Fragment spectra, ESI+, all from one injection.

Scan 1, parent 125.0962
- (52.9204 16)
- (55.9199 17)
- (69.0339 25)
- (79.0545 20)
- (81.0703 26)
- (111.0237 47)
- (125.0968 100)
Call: The ion is C8H13O+. The spectrum may be mixed. Observed at 502 s. Energy setting: 35.

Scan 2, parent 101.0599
- (55.0547 100) "C4H7+ (loss of CH2O2)"
- (59.0495 36) "C3H7O+ (loss of C2H2O)"
- (66.9632 15)
- (101.0601 25) "C5H9O2+ (precursor)"
Call: Likely formula C5H8O2 ([M+H]+, ion C5H9O2+). The spectrum may be mixed. Observed at 351 s. Energy setting: 35.
Ranked candidates for C5H8O2 [M+H]+: 0.30 Acetylacetone, CC(=O)CC(C)=O; 0.18 CCC(=O)C(C)=O; 0.11 3-ethyl-3-methyloxiran-2-one, CCC1(C)OC1=O; 0.05 2-hydroxypent-1-en-3-one, C=C(O)C(=O)CC; 0.36 something else

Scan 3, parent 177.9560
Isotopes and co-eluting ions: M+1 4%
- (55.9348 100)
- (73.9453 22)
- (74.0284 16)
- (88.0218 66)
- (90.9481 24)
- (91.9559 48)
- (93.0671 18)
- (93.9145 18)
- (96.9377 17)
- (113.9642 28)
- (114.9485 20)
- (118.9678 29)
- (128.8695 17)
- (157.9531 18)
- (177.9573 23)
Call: Reads as inorganic or metal-containing ion. Observed at 89 s. Energy setting: 35.

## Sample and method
Organism or sample type: Vibrio cholerae
Instrument: Thermo Fusion Orbitrap
This injection: material: bacterial cells; strain: N16961 background; method: rp pos; genotype: wild type; sample source: Bacterial origin
Dataset: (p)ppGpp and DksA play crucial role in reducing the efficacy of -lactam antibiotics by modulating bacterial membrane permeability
